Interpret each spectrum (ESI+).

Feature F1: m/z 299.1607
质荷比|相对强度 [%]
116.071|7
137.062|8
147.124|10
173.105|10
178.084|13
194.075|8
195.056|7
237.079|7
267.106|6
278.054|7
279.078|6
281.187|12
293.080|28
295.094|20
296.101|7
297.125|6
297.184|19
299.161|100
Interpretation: Low-mass fragments fit 147.124 C5H15N4O+. Formula: undetermined. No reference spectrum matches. Observed at 2.3 min.

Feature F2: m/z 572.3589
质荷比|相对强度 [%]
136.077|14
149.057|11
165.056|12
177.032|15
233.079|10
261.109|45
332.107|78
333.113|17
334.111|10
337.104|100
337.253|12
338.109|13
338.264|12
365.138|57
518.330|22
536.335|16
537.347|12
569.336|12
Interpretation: Ion formula C33H50NO7+; adduct and structure open. A better scan would help confirm this. Some main peaks are unassigned, so the spectrum may be mixed. Observed at 4.3 min.

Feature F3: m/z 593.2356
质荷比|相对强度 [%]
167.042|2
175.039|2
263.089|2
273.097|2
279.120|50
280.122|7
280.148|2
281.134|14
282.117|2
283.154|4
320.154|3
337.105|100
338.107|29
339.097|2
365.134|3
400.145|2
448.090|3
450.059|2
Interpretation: Ion formula probably C31H38NaO10+. Another ion of the same compound would help confirm this. Observed at 2.2 min.
Peak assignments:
  279.120 = C13H20NaO5+
  283.154 = C15H23O5+
  337.105 = C18H18NaO5+

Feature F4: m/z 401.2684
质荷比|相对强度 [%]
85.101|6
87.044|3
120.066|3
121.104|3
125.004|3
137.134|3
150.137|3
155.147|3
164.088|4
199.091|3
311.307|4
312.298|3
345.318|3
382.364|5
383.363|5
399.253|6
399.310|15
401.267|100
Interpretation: Low-mass fragments fit 87.044 C4H7O2+, 85.101 C6H13+. Formula: undetermined. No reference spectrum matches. Observed at 7.1 min.

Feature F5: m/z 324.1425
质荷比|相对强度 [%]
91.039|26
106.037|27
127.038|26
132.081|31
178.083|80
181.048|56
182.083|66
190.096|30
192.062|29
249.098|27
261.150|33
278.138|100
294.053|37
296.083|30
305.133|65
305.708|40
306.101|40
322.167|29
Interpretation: Precursor loses C6H10O4 to 178.083. Low-mass fragments fit 132.081 C9H10N+, 91.039 C3H7O3+. Formula: undetermined. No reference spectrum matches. Observed at 2.7 min.

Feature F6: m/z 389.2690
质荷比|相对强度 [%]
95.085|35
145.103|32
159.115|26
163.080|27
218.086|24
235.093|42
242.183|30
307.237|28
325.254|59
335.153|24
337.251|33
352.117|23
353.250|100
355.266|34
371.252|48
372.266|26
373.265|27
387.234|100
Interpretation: Ion formula probably C24H37O4+. Observed at 3.6 min.

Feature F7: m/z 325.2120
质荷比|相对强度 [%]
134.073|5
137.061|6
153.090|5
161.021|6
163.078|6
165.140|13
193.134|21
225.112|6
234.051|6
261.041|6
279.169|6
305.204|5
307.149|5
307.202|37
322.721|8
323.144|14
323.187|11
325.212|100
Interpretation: Precursor loses HF to 305.204, C2H6O to 279.169. Formula: undetermined. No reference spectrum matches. Observed at 3.0 min.

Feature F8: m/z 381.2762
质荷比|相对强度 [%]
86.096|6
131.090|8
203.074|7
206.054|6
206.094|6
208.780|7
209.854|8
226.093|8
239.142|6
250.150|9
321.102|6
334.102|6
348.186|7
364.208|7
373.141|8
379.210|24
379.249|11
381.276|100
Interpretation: Low-mass fragments fit 86.096 C5H12N+. Formula: undetermined. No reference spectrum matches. Observed at 3.7 min.

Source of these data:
Source: Homo sapiens
MS platform: maXis
Preparation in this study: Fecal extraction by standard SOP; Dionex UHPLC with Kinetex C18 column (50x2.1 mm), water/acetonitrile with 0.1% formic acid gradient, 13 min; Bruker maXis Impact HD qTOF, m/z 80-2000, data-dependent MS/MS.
Material: feces
Data set: Danone fermentation study
